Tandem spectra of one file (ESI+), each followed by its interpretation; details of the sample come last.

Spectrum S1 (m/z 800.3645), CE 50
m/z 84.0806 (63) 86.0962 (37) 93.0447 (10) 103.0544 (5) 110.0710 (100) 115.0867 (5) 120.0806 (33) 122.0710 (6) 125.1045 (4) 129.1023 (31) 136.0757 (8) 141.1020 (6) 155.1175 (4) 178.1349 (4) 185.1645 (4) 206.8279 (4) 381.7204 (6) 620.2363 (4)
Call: Fragments with one fitting formula: 141.1020 C7H13N2O+, 136.0757 C8H10NO+, 129.1023 C6H13N2O+, 122.0710 C6H8N3+, 120.0806 C8H10N+, 110.0710 C5H8N3+, 103.0544 C8H7+, 93.0447 C5H5N2+, 86.0962 C5H12N+, 84.0806 C5H10N+. Commonly read as 120.0806 (phenylalanine immonium), 110.0710 (histidine immonium), 86.0962 (leucine or isoleucine immonium), though other structures fit. The spectrum may be mixed. tR 17.2 min.

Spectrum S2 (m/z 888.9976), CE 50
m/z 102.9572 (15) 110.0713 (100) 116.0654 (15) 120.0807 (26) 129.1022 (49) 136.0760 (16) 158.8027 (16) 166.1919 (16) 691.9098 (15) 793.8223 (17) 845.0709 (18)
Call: Fragments with one fitting formula: 136.0760 C8H10NO+, 129.1022 C6H13N2O+, 120.0807 C8H10N+, 110.0713 C5H8N3+. Commonly read as 136.0760 (tyrosine immonium), 120.0807 (phenylalanine immonium), 110.0713 (histidine immonium), though other structures fit. The spectrum may be mixed. tR 17.2 min.

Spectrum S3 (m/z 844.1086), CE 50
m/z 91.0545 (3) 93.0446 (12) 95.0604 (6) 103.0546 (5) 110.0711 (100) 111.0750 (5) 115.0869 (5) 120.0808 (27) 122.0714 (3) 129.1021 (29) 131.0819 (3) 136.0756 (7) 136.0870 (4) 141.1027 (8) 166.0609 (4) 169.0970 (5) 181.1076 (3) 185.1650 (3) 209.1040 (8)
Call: Fragments with one fitting formula: 136.0756 C8H10NO+, 129.1021 C6H13N2O+, 120.0808 C8H10N+, 110.0711 C5H8N3+, 103.0546 C8H7+, 95.0604 C5H7N2+, 93.0446 C5H5N2+. Commonly read as 120.0808 (phenylalanine immonium), 110.0711 (histidine immonium), though other structures fit. The spectrum may be mixed. tR 17.2 min.

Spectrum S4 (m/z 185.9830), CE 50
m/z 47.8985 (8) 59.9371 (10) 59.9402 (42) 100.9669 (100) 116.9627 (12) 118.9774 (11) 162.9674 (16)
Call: Reads as inorganic or metal-containing ion. Estimated probability 0.80. tR 17.2 min.

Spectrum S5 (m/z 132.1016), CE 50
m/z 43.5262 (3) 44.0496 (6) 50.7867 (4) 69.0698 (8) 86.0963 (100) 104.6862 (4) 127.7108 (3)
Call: Likely Leucine, CC(C)CC(N)C(=O)O or a close isomer (C6H13NO2, [M+H]+). Class: Carboxylic acids and derivatives. Estimated probability 0.82. tR 17.2 min.
Chance of each structure for C6H13NO2 [M+H]+: 0.82 Leucine, CC(C)CC(N)C(=O)O | 0.18 something else
Peaks: m/z 86.0963 C5H12N+ (loss of CH2O2) | m/z 69.0698 C5H9+ (loss of CH5NO2) | m/z 44.0496 C2H6N+ (loss of C4H8O2)

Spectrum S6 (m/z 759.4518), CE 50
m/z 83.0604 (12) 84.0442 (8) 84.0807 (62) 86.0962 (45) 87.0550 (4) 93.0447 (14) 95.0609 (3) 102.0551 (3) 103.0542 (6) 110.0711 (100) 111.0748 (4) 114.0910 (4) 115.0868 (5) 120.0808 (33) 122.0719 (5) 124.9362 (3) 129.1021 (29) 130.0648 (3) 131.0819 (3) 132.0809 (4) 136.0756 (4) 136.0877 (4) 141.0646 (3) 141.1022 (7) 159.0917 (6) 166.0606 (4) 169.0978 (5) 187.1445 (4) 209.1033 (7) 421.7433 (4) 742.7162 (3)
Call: Formula candidates: C40H63N4O10+, score 0.15. Fragments with one fitting formula: 159.0917 C10H11N2+, 141.1022 C7H13N2O+, 129.1021 C6H13N2O+, 120.0808 C8H10N+, 115.0868 C5H11N2O+, 110.0711 C5H8N3+, 103.0542 C8H7+, 93.0447 C5H5N2+, 86.0962 C5H12N+, 84.0807 C5H10N+, 84.0442 C4H6NO+, 83.0604 C4H7N2+. Commonly read as 120.0808 (phenylalanine immonium), 110.0711 (histidine immonium), 86.0962 (leucine or isoleucine immonium), though other structures fit. The spectrum may be mixed. tR 17.2 min.

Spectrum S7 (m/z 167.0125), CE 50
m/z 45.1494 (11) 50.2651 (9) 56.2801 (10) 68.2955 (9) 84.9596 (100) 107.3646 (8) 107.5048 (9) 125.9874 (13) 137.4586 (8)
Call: Likely calcium adduct ion: CaC5H7N2O2+. This scan alone may not settle the call. Estimated probability 0.74. tR 17.2 min.

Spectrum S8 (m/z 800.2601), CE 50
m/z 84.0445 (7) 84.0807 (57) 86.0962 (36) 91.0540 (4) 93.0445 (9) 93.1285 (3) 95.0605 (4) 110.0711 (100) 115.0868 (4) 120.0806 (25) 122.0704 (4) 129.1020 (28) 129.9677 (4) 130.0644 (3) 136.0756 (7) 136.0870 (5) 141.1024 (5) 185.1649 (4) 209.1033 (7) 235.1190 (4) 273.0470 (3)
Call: Fragments with one fitting formula: 141.1024 C7H13N2O+, 136.0756 C8H10NO+, 129.1020 C6H13N2O+, 120.0806 C8H10N+, 110.0711 C5H8N3+, 93.0445 C5H5N2+, 86.0962 C5H12N+, 84.0807 C5H10N+, 84.0445 C4H6NO+. Commonly read as 120.0806 (phenylalanine immonium), 110.0711 (histidine immonium), 86.0962 (leucine or isoleucine immonium), though other structures fit. The spectrum may be mixed. tR 17.2 min.

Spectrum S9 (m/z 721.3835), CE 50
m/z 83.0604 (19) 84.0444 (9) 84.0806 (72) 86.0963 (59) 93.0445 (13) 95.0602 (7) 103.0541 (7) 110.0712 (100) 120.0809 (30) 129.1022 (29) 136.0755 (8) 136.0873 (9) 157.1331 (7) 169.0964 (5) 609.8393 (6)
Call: Fragments with one fitting formula: 157.1331 C8H17N2O+, 136.0755 C8H10NO+, 129.1022 C6H13N2O+, 120.0809 C8H10N+, 110.0712 C5H8N3+, 103.0541 C8H7+, 95.0602 C5H7N2+, 93.0445 C5H5N2+, 86.0963 C5H12N+, 84.0806 C5H10N+, 84.0444 C4H6NO+, 83.0604 C4H7N2+. Commonly read as 120.0809 (phenylalanine immonium), 110.0712 (histidine immonium), 86.0963 (leucine or isoleucine immonium), though other structures fit. The spectrum may be mixed. tR 17.2 min.

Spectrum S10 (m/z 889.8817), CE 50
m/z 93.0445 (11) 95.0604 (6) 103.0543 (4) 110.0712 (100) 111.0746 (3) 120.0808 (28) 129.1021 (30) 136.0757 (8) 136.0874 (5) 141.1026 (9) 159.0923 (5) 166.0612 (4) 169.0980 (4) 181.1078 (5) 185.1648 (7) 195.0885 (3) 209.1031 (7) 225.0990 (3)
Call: Fragments with one fitting formula: 136.0757 C8H10NO+, 129.1021 C6H13N2O+, 120.0808 C8H10N+, 110.0712 C5H8N3+, 95.0604 C5H7N2+, 93.0445 C5H5N2+. Commonly read as 120.0808 (phenylalanine immonium), 110.0712 (histidine immonium), though other structures fit. The spectrum may be mixed. tR 17.2 min.

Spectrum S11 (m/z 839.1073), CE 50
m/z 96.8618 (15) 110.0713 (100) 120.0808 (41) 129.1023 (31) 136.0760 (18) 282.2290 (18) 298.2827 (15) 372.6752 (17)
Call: Fragments with one fitting formula: 136.0760 C8H10NO+, 129.1023 C6H13N2O+, 120.0808 C8H10N+, 110.0713 C5H8N3+. Commonly read as 136.0760 (tyrosine immonium), 120.0808 (phenylalanine immonium), 110.0713 (histidine immonium), though other structures fit. The spectrum may be mixed. tR 17.2 min.

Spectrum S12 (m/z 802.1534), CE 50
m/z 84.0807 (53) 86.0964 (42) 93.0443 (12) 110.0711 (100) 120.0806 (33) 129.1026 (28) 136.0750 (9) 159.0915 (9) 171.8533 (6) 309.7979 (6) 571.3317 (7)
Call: Fragments with one fitting formula: 159.0915 C10H11N2+, 129.1026 C6H13N2O+, 120.0806 C8H10N+, 110.0711 C5H8N3+, 93.0443 C5H5N2+, 86.0964 C5H12N+, 84.0807 C5H10N+. Commonly read as 120.0806 (phenylalanine immonium), 110.0711 (histidine immonium), 86.0964 (leucine or isoleucine immonium), though other structures fit. The spectrum may be mixed. tR 17.2 min.

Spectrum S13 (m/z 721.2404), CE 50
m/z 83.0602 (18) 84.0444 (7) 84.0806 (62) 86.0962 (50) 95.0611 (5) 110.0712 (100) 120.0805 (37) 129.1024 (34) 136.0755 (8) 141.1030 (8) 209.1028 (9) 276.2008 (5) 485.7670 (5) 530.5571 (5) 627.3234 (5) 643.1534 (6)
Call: Fragments with one fitting formula: 136.0755 C8H10NO+, 129.1024 C6H13N2O+, 120.0805 C8H10N+, 110.0712 C5H8N3+, 86.0962 C5H12N+, 84.0806 C5H10N+, 84.0444 C4H6NO+, 83.0602 C4H7N2+. Commonly read as 120.0805 (phenylalanine immonium), 110.0712 (histidine immonium), 86.0962 (leucine or isoleucine immonium), though other structures fit. The spectrum may be mixed. tR 17.2 min.

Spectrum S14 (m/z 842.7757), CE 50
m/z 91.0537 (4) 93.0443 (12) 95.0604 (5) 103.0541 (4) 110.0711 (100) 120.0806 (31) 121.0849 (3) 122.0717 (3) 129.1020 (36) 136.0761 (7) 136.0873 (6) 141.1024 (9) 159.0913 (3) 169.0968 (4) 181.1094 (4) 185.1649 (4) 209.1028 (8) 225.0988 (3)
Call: Fragments with one fitting formula: 141.1024 C7H13N2O+, 129.1020 C6H13N2O+, 120.0806 C8H10N+, 110.0711 C5H8N3+, 95.0604 C5H7N2+, 93.0443 C5H5N2+. Commonly read as 120.0806 (phenylalanine immonium), 110.0711 (histidine immonium), though other structures fit. The spectrum may be mixed. tR 17.2 min.

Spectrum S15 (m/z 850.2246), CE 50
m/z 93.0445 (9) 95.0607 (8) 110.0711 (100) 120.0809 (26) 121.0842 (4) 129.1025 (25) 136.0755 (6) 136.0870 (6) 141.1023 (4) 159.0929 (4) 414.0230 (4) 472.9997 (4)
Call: Fragments with one fitting formula: 136.0870 C7H10N3+, 136.0755 C8H10NO+, 129.1025 C6H13N2O+, 120.0809 C8H10N+, 110.0711 C5H8N3+, 95.0607 C5H7N2+, 93.0445 C5H5N2+. Commonly read as 120.0809 (phenylalanine immonium), 110.0711 (histidine immonium), though other structures fit. The spectrum may be mixed. tR 17.2 min.

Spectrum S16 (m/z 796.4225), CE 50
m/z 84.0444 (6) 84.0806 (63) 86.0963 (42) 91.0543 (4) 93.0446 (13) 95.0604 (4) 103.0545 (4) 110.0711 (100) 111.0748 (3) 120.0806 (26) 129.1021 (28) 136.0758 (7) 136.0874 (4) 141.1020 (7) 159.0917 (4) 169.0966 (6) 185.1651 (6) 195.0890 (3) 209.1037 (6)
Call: Fragments with one fitting formula: 169.0966 C8H13N2O2+, 141.1020 C7H13N2O+, 136.0758 C8H10NO+, 129.1021 C6H13N2O+, 120.0806 C8H10N+, 110.0711 C5H8N3+, 93.0446 C5H5N2+, 86.0963 C5H12N+, 84.0806 C5H10N+, 84.0444 C4H6NO+. Commonly read as 120.0806 (phenylalanine immonium), 110.0711 (histidine immonium), 86.0963 (leucine or isoleucine immonium), though other structures fit. The spectrum may be mixed. tR 17.2 min.

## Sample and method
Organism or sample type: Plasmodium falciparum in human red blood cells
Instrument: Thermo Orbitrap Exploris 240
Time: 12 h
Strain: PfD7-GFP
Dose: 41 µM
Health: infected
Material: red blood cells
This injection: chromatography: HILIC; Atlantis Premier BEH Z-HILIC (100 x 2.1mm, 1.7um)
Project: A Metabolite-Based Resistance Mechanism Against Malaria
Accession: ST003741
